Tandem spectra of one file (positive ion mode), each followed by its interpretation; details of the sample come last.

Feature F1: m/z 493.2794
{55.055, 387} C4H7+, {67.055, 582} C5H7+, {79.055, 473} C6H7+, {81.034, 639} C5H5O+, {81.071, 458} C6H9+, {83.050, 252} C5H7O+, {83.086, 257} C6H11+, {85.029, 197} C4H5O2+, {91.055, 421} C7H7+, {93.070, 418} C7H9+, {95.050, 356} C6H7O+, {95.086, 183} C7H11+, {105.070, 325} C8H9+, {107.049, 195} C7H7O+, {107.086, 200} C8H11+, {119.086, 242} C9H11+, {163.112, 244} C11H15O+, {193.122, 453} C12H17O2+, {211.133, 494} C12H19O3+, {227.128, 184} C12H19O4+, {475.268, 200}, {493.278, 1000} C27H41O8+ (precursor)
Identity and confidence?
Best ion formula, uncertain: C27H41O8+. Confidence 0.81. CE 27.5.

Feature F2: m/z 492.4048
{55.055, 168} C4H7+, {57.071, 103} C4H9+, {67.055, 116} C5H7+, {69.071, 443} C5H9+, {70.058, 83}, {70.062, 52}, {79.055, 66} C6H7+, {81.071, 251} C6H9+, {83.086, 175} C6H11+, {93.070, 73} C7H9+, {95.086, 233} C7H11+, {97.101, 130} C7H13+, {109.102, 188} C8H13+, {111.118, 47} C8H15+, {123.117, 107} C9H15+, {135.117, 46} C10H15+, {137.133, 46} C10H17+, {167.071, 1000} C9H11O3+, {179.070, 45} C10H11O3+, {429.337, 858} C28H45O3+, {430.342, 44}, {447.348, 67} C28H47O4+
Best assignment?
Likely formula C30H50O4 ([M+NH4]+, ion C30H54NO4+). Confidence 0.74. CE 27.5.

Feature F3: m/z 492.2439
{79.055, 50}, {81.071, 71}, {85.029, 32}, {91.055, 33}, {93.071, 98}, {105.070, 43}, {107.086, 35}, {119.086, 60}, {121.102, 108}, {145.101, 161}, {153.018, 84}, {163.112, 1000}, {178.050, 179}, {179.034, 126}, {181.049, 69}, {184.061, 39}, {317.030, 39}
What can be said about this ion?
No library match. Candidate ion formulas, none certain: C22H38NO11+ (score 0.81, explains 69%). The first would be C22H34O11 as [M+NH4]+. If C22H38NO11+: fragment formulas: 181.049 C9H9O4+, 179.034 C9H7O4+, 178.050 C9H8NO3+, 163.112 C11H15O+, 153.018 C7H5O4+, 145.101 C11H13+, 121.102 C9H13+, 119.086 C9H11+, 105.070 C8H9+, 93.071 C7H9+, 81.071 C6H9+, 79.055 C6H7+. CE 27.5.

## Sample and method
Study organism: Syzygium hancei
Acquired on: Q Exactive
Dataset: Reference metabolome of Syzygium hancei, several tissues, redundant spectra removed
